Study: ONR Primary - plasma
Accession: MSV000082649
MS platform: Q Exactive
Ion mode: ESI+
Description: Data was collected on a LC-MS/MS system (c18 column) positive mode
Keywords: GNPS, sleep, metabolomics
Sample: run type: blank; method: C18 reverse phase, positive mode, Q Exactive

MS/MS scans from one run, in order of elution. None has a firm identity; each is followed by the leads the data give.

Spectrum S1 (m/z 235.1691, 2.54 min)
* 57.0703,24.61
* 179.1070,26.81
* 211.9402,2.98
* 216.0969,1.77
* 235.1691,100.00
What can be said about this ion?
Tentatively 3,5-Ditert-butyl-4-hydroxybenzaldehyde, CC(C)(C)c1cc(C=O)cc(C(C)(C)C)c1O or a related isomer (C15H22O2, [M+H]+).
Peak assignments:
235.1691: C15H23O2+ precursor
179.1070: C11H15O2+ loss of C4H8
57.0703: C4H9+
Structure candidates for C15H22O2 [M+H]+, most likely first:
3,5-Ditert-butyl-4-hydroxybenzaldehyde, CC(C)(C)c1cc(C=O)cc(C(C)(C)C)c1O: 49%
3,5-Di-tert-butylsalicylaldehyde, CC(C)(C)c1cc(C=O)c(O)c(C(C)(C)C)c1: 8%
2-methylpropyl 4-tert-butylbenzoate, CC(C)COC(=O)c1ccc(C(C)(C)C)cc1: 3%
not listed: 40%

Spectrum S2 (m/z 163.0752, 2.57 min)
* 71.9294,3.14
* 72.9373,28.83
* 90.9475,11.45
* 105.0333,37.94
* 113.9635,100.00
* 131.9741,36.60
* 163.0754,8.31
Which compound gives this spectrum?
Ion formula C10H11O2+; adduct and structure open. Much of the strong signal is not assigned to this ion.

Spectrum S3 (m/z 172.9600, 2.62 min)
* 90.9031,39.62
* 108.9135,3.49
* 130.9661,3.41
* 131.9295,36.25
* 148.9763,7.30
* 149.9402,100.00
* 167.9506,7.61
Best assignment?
Reads as inorganic or metal-containing ion.

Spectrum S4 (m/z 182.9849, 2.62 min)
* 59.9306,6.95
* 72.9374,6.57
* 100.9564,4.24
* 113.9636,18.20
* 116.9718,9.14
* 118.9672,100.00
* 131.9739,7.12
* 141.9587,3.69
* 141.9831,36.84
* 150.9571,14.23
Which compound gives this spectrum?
Reads as inorganic or metal-containing ion.

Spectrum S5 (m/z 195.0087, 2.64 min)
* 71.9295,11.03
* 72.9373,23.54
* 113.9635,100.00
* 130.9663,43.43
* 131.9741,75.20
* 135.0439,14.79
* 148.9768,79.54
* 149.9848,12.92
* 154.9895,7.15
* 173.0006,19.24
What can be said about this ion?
Reads as inorganic or metal-containing ion.

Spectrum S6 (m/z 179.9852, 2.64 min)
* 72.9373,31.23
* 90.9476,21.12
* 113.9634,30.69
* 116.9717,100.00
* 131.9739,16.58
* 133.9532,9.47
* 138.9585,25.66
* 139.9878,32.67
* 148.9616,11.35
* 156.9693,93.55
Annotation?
Probably not a sample metabolite as such: iron adduct ion, FeC5H6N3O+.

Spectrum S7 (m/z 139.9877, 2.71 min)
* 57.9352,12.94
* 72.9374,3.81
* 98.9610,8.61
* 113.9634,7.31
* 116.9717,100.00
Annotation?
Reads as inorganic or metal-containing ion.

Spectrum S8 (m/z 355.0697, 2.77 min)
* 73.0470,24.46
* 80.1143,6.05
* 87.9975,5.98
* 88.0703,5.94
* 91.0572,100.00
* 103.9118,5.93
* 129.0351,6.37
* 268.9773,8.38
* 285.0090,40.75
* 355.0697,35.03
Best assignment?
Reads as siloxane background ion.

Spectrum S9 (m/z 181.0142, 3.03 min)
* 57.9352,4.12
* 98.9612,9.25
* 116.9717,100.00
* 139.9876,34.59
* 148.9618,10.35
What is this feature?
Reads as inorganic or metal-containing ion.

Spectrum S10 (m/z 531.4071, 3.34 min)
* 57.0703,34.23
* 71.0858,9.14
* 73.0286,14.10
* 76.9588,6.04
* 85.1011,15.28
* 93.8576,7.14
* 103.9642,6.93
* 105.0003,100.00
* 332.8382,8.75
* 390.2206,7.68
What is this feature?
Likely CCCCCCCCCCCCOC(=O)CCSCCC(=O)OCCCCCCC(O)CCCCC or a close isomer (C30H58O5S, [M+H]+). Class: Carboxylic acids and derivatives.
Peak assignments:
105.0003: C3H5O2S+
85.1011: C6H13+
73.0286: C3H5O2+
71.0858: C5H11+
57.0703: C4H9+
Structure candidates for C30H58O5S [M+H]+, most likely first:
Didodecyl 3,3'-sulphinylbispropionate, CCCCCCCCCCCCOC(=O)CC[S+]([O-])CCC(=O)OCCCCCCCCCCCC: 30%
CCCCCCCCCCCCOC(=O)CCSCCC(=O)OCCCCCCC(O)CCCCC: 5%
CCCCCCCCCCCCOC(=O)CCSCC(O)C(=O)OCCCCCCCCCCCC: 4%
CC(C)CCCCCCCCCOC(=O)CC[S+]([O-])CCC(=O)OCCCCCCCCCC(C)C (in silico): 3%
CCCCCCCCCCCCOC(=O)CCSCCC(=O)OCCCCCCCCCCCCO (in silico): 3%
not listed: 55%

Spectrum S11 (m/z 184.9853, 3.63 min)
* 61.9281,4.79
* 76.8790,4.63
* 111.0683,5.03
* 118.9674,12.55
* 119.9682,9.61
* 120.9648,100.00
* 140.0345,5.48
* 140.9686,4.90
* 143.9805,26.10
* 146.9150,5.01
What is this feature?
Reads as inorganic or metal-containing ion.

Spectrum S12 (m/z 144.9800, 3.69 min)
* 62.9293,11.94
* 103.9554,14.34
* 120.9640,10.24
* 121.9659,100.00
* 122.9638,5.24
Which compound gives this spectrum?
Reads as inorganic or metal-containing ion.

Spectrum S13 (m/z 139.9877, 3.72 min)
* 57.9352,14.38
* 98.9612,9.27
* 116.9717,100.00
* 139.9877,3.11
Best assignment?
Reads as inorganic or metal-containing ion.

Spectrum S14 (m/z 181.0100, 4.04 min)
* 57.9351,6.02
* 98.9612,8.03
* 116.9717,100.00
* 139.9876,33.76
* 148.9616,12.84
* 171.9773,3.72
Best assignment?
Reads as inorganic or metal-containing ion.

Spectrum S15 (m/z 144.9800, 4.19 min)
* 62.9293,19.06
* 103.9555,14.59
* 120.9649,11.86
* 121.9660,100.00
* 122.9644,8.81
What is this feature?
Reads as inorganic or metal-containing ion.

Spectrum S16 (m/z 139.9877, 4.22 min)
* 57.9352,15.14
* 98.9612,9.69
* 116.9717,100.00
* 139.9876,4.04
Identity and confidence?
Reads as inorganic or metal-containing ion.

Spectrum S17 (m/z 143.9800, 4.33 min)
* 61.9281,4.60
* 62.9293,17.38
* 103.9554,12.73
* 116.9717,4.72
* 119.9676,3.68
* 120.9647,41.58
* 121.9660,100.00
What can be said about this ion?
Reads as inorganic or metal-containing ion.

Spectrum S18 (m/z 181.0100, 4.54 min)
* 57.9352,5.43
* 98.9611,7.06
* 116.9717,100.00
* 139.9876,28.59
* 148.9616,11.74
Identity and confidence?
Reads as inorganic or metal-containing ion.

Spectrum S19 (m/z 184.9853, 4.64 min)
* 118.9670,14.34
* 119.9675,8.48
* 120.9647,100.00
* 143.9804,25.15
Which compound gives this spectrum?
Reads as inorganic or metal-containing ion.

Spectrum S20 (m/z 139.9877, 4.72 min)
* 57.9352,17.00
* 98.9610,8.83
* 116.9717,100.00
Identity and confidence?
Reads as inorganic or metal-containing ion.

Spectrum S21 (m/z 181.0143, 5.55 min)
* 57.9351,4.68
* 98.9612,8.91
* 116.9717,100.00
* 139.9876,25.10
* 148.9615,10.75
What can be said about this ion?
Reads as inorganic or metal-containing ion.

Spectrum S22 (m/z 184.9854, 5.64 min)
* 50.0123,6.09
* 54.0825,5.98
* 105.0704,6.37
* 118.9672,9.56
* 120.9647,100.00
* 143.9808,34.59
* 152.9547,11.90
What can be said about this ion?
Reads as inorganic or metal-containing ion.

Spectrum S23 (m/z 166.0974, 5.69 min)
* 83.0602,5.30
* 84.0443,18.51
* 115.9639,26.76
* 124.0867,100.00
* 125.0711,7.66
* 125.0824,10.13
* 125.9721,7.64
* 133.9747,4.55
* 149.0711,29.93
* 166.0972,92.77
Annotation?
Ion formula C8H12N3O+; adduct and structure open. A better scan would help confirm this.
Peak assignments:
166.0972: C8H12N3O+ precursor
149.0711: C8H9N2O+ loss of NH3
125.0711: C6H9N2O+ loss of C2H3N
124.0867: C6H10N3+ loss of C2H2O
84.0443: C4H6NO+ loss of C4H6N2
83.0602: C4H7N2+ loss of C4H5NO

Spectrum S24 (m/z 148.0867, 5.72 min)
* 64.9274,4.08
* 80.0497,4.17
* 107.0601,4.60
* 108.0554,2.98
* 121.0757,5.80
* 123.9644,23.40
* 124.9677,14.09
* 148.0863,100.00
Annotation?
Likely formula C8H9N3 ([M+H]+, ion C8H10N3+).

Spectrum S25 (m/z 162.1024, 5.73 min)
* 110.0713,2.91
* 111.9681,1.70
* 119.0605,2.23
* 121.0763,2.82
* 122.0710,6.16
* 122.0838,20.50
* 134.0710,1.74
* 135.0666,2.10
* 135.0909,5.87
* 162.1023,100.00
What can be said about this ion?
Likely formula C9H11N3 ([M+H]+, ion C9H12N3+).
Peak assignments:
162.1023: C9H12N3+ precursor
135.0909: C8H11N2+ loss of HCN
134.0710: C7H8N3+ loss of C2H4
122.0838: C7H10N2+•
122.0710: C6H8N3+ loss of C3H4
121.0763: C7H9N2+ loss of C2H3N
119.0605: C7H7N2+ loss of C2H5N
110.0713: C5H8N3+ loss of C4H4

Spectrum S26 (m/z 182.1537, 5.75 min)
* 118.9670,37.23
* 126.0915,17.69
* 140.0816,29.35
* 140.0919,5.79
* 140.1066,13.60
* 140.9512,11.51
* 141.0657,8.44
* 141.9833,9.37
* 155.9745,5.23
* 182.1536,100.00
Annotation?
Best ion formula, uncertain: C11H20NO+. This spectrum alone may not be enough to confirm it.

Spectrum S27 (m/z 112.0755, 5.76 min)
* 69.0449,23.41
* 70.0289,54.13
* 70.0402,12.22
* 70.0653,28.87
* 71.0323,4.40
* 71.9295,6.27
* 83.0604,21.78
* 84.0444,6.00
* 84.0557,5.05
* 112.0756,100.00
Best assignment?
Likely formula C6H9NO ([M+H]+, ion C6H10NO+).
Peak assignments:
112.0756: C6H10NO+ precursor
84.0444: C4H6NO+ loss of C2H4
70.0653: C4H8N+ loss of C2H2O
70.0289: C3H4NO+ loss of C3H6

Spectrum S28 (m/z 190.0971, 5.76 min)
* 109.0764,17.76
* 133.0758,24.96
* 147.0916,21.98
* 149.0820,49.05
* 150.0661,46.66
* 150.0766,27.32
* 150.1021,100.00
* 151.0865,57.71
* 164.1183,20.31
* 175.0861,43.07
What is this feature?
Best ion formula, uncertain: C10H12N3O+. A better scan would help confirm this.
Peak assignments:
151.0865: C8H11N2O+ loss of C2HN
150.0661: C7H8N3O+ loss of C3H4
147.0916: C9H11N2+ loss of HNCO
133.0758: C8H9N2+ loss of C2H3NO
109.0764: C6H9N2+ loss of C4H3NO

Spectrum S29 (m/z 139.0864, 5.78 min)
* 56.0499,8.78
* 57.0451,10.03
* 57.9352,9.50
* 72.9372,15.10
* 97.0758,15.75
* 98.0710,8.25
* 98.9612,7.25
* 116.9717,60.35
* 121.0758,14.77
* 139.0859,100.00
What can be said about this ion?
Likely formula C7H10N2O ([M+H]+, ion C7H11N2O+).

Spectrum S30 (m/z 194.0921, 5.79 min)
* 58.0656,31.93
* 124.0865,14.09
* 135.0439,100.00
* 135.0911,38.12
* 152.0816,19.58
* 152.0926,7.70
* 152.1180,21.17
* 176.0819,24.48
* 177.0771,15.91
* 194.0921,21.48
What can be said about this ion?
Likely formula C9H11N3O2 ([M+H]+, ion C9H12N3O2+).
Peak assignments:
194.0921: C9H12N3O2+ precursor
176.0819: C9H10N3O+ loss of H2O
152.0816: C7H10N3O+ loss of C2H2O
135.0911: C8H11N2+ loss of CHNO2
135.0439: C8H7O2+ loss of CH5N3
124.0865: C6H10N3+ loss of C3H2O2
58.0656: C3H8N+

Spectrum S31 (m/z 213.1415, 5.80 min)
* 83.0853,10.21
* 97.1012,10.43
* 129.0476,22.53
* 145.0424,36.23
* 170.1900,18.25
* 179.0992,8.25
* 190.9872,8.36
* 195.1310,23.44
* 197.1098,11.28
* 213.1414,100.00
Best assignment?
Precursor loses H2O to 195.1310.

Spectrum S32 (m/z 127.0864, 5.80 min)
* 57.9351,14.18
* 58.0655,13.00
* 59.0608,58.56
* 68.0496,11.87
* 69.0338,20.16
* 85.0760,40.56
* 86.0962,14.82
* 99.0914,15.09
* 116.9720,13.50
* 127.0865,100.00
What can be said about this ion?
Likely formula C6H10N2O ([M+H]+, ion C6H11N2O+).
Peak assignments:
127.0865: C6H11N2O+ precursor
99.0914: C5H11N2+ loss of CO
85.0760: C4H9N2+ loss of C2H2O
69.0338: C4H5O+ loss of C2H6N2
68.0496: C4H6N+ loss of C2H5NO
59.0608: C2H7N2+ loss of C4H4O
58.0655: C3H8N+ loss of C3H3NO
Structure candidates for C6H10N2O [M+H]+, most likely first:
2,4-dimethyl-4,5-dihydro-1H-pyrimidin-6-one, CC1=NC(C)CC(=O)N1: 20%
2-methyl-1,4,5,6-tetrahydro-1,3-diazepin-7-one, CC1=NCCCC(=O)N1: 6%
not listed: 74%

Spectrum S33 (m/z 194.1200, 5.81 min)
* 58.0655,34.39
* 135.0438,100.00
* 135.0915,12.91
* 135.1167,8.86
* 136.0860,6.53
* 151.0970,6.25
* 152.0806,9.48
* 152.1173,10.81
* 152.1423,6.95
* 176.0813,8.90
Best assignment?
No confident match or formula.

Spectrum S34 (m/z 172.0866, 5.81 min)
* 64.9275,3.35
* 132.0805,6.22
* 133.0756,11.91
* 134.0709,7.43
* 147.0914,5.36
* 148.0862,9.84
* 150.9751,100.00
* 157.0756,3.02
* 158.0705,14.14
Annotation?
Best ion formula, uncertain: C10H10N3+. This ion alone may not settle the call. Much of the strong signal is not assigned to this ion.
